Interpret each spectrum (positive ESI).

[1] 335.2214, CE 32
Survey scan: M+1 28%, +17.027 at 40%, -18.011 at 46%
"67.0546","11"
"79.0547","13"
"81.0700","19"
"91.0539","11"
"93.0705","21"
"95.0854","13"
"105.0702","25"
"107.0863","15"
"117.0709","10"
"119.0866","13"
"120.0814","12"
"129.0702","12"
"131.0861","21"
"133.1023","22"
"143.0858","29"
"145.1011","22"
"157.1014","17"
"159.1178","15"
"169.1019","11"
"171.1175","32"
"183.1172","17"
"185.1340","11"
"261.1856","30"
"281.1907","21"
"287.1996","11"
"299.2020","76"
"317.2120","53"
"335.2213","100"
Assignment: Precursor loses H2O to 317.2120, 3 H2O to 281.1907. Fragments with one fitting formula: 171.1175 C13H15+, 157.1014 C12H13+, 145.1011 C11H13+, 143.0858 C11H11+, 131.0861 C10H11+, 129.0702 C10H9+, 120.0814 C8H10N+, 105.0702 C8H9+, 95.0854 C7H11+, 93.0705 C7H9+, 91.0539 C7H7+, 81.0700 C6H9+, 79.0547 C6H7+, 67.0546 C5H7+. Commonly read as 120.0814 (phenylalanine immonium), 91.0539 (benzyl or tropylium), though other structures fit. RT 525 s.

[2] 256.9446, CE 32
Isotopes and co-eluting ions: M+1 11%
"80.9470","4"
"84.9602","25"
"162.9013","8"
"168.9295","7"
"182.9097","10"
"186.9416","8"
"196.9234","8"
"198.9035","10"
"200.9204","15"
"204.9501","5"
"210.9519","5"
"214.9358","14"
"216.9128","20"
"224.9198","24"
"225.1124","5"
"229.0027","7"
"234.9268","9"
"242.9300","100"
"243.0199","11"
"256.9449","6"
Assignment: Likely inorganic or metal-containing ion. Estimated probability 0.80. RT 528 s.

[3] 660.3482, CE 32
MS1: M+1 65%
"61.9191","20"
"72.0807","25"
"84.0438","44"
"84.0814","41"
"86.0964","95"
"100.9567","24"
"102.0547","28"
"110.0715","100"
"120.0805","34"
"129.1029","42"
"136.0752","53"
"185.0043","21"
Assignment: Fragments with one fitting formula: 120.0805 C8H10N+, 110.0715 C5H8N3+, 102.0547 C4H8NO2+, 86.0964 C5H12N+, 84.0814 C5H10N+, 72.0807 C4H10N+. Commonly read as 120.0805 (phenylalanine immonium), 110.0715 (histidine immonium), 86.0964 (leucine or isoleucine immonium), though other structures fit. RT 528 s.

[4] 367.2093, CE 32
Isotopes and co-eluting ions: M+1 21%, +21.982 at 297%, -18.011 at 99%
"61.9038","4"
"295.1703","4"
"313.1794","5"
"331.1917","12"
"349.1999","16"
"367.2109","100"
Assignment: Ion formula probably C18H32NaO6+. RT 528 s.

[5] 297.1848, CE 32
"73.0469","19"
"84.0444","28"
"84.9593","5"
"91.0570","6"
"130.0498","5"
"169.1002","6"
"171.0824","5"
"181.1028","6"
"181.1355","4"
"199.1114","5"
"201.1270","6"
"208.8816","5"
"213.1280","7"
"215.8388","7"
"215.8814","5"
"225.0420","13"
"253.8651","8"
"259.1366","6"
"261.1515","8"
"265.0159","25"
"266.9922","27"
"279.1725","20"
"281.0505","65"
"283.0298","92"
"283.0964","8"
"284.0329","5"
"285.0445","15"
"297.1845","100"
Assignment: Reads as magnesium adduct ion (MgC14H29N2OS+). Estimated probability 0.95. The spectrum may be mixed. RT 527 s.

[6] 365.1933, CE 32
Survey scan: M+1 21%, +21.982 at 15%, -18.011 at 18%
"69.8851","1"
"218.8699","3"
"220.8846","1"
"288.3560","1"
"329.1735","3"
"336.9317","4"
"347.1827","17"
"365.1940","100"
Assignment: C18H30NaO6+; most likely C18H30O6 as [M+Na]+. No structure assigned. Estimated probability 0.83. RT 524 s.
Assigned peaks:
- m/z 365.1940 C18H30NaO6+ (precursor)
- m/z 347.1827 C18H28NaO5+
Ranked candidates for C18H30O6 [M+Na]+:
- 0.34 2,3-Dinor-6-keto-prostaglandin F1 a, CCCCCC(O)C=CC1C(O)CC(O)C1CC(=O)CCC(=O)O
- 0.09 2,3-Dinor-TXB2 (LMFA03030003), CCCCCC(O)C=CC1OC(O)CC(O)C1CC=CCC(=O)O
- 0.57 something else

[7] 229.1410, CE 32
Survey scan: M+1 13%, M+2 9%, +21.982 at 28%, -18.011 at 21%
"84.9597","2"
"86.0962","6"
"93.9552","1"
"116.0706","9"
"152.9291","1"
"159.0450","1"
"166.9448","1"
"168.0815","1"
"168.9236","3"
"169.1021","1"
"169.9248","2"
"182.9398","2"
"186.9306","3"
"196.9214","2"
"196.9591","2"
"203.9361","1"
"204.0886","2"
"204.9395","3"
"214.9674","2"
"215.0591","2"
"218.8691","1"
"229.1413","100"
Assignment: Likely inorganic or metal-containing ion. This scan alone may not settle the call. Estimated probability 0.78. RT 526 s.

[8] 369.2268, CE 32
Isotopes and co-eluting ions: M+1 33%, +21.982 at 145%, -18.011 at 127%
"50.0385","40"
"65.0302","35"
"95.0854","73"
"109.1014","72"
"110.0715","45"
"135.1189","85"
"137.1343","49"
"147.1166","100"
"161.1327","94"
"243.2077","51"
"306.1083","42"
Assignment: Ion formula probably C20H33O6+. RT 528 s.

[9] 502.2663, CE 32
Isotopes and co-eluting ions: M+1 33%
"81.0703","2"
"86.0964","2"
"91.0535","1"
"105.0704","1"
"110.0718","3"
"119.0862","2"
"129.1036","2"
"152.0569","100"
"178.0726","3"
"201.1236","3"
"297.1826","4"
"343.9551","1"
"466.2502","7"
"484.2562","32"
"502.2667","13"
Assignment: Ion formula probably C25H36N5O6+. Estimated probability 0.66. RT 523 s.
Assigned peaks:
- m/z 502.2667 C25H36N5O6+ (precursor)
- m/z 484.2562 C25H34N5O5+
- m/z 152.0569 C5H6N5O+
Ranked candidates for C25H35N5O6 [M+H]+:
- 0.12 O=C(CCCC=CCC1C(=O)CC(O)C1C=CC(O)CCCCCO)Nc1nc2[nH]cnc2c(=O)[nH]1 (in silico)
- 0.88 something else

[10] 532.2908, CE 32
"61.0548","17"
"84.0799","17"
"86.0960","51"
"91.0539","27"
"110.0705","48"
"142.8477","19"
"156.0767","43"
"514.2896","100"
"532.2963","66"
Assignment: Fragments with one fitting formula: 156.0767 C6H10N3O2+, 91.0539 C7H7+, 86.0960 C5H12N+. Commonly read as 91.0539 (benzyl or tropylium), 86.0960 (leucine or isoleucine immonium), though other structures fit. RT 527 s.

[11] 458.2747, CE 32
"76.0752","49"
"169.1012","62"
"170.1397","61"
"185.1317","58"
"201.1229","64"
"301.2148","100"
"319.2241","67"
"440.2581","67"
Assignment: Ion formula probably C23H40NO8+. This scan alone may not settle the call. RT 523 s.

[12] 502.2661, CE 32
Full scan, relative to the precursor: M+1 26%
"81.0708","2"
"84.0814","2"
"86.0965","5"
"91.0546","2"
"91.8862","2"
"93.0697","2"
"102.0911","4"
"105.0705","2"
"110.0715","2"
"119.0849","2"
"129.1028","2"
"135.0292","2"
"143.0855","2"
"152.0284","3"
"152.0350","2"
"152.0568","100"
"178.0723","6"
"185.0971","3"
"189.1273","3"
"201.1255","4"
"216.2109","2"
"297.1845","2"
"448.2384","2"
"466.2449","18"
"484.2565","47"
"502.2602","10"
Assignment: C25H36N5O6+; most likely C25H35N5O6 as [M+H]+. No structure assigned. Estimated probability 0.74. RT 527 s.
Assigned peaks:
- m/z 484.2565 C25H34N5O5+
- m/z 466.2449 C25H32N5O4+
- m/z 178.0723 C7H8N5O+
- m/z 152.0568 C5H6N5O+
- m/z 86.0965 C5H12N+
Ranked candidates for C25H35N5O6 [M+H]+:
- 0.16 O=C(CCCC=CCC1C(=O)CC(O)C1C=CC(O)CCCCCO)Nc1nc2[nH]cnc2c(=O)[nH]1 (in silico)
- 0.84 something else

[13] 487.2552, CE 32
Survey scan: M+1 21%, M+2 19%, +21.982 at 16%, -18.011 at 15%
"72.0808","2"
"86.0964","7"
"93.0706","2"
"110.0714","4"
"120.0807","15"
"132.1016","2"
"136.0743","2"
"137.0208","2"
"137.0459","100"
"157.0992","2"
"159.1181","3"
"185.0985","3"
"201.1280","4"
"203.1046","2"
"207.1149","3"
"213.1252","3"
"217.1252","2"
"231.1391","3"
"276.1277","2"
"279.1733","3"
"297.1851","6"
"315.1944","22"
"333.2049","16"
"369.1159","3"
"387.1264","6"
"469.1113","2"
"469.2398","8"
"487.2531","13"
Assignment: C25H35N4O6+; most likely C25H34N4O6 as [M+H]+. No structure assigned. This scan alone may not settle the call. Estimated probability 0.75. RT 526 s.
Assigned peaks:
- m/z 487.2531 C25H35N4O6+ (precursor)
- m/z 333.2049 C18H27N3O3+•
- m/z 315.1944 C18H25N3O2+•
- m/z 297.1851 C20H25O2+
- m/z 137.0459 C5H5N4O+
- m/z 120.0807 C8H10N+
- m/z 86.0964 C5H12N+

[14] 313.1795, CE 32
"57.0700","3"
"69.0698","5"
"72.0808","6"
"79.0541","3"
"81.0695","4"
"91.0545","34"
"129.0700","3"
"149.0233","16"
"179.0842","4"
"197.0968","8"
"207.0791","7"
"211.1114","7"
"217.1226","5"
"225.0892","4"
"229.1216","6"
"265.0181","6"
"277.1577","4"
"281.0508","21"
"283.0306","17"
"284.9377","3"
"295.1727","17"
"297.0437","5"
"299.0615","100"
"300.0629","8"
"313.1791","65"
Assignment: Fragments with one fitting formula: 91.0545 C7H7+, 72.0808 C4H10N+. Commonly read as 91.0545 (benzyl or tropylium), though other structures fit. The spectrum may be mixed. RT 527 s.

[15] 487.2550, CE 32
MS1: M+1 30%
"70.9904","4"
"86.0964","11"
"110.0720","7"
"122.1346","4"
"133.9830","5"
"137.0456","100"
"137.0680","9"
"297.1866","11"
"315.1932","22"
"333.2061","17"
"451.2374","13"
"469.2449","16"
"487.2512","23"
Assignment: C25H35N4O6+; most likely C25H34N4O6 as [M+H]+. No structure assigned. This scan alone may not settle the call. Estimated probability 0.75. RT 522 s.
Assigned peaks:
- m/z 487.2512 C25H35N4O6+ (precursor)
- m/z 469.2449 C25H33N4O5+
- m/z 333.2061 C20H29O4+
- m/z 137.0456 C5H5N4O+
- m/z 110.0720 C5H8N3+
- m/z 86.0964 C5H12N+

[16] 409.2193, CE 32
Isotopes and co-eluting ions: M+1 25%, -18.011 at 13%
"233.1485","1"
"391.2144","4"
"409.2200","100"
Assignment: Ion formula probably C20H34NaO7+. This scan alone may not settle the call. RT 526 s.

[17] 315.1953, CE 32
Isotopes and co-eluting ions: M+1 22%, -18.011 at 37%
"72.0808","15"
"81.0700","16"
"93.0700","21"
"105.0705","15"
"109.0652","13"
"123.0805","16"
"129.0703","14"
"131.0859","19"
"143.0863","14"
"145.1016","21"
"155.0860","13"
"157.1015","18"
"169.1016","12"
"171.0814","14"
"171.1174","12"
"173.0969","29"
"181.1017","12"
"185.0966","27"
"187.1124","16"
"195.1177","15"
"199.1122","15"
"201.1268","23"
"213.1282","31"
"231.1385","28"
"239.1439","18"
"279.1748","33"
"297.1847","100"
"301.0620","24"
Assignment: Precursor loses H2O to 297.1847, 2 H2O to 279.1748. Fragments with one fitting formula: 171.1174 C13H15+, 169.1016 C13H13+, 157.1015 C12H13+, 155.0860 C12H11+, 145.1016 C11H13+, 131.0859 C10H11+, 129.0703 C10H9+, 123.0805 C8H11O+, 109.0652 C7H9O+, 105.0705 C8H9+, 93.0700 C7H9+, 81.0700 C6H9+, 72.0808 C4H10N+. RT 525 s.

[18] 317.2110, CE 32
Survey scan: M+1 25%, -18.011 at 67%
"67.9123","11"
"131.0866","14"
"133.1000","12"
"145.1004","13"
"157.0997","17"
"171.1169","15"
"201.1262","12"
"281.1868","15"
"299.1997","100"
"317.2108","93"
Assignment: Composition C20H29O3+; not identified further. RT 525 s.

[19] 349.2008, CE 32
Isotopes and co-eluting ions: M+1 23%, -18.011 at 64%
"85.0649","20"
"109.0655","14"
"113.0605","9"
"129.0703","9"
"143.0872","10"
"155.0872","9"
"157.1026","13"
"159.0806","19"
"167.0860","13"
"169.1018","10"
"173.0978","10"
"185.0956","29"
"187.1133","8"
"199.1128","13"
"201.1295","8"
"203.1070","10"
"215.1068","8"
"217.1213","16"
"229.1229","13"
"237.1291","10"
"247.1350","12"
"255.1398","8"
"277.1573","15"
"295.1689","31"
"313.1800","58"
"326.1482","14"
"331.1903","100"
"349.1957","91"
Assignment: Precursor loses H2O to 331.1903, 2 H2O to 313.1800, 3 H2O to 295.1689. Fragments with one fitting formula: 169.1018 C13H13+, 167.0860 C13H11+, 129.0703 C10H9+, 85.0649 C5H9O+. RT 524 s.

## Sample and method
MS platform: Thermo Q Exactive HF-X Orbitrap
Preparation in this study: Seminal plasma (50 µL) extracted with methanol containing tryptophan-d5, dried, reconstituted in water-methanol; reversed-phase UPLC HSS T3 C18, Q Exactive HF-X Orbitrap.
Run type: pooled QC
Run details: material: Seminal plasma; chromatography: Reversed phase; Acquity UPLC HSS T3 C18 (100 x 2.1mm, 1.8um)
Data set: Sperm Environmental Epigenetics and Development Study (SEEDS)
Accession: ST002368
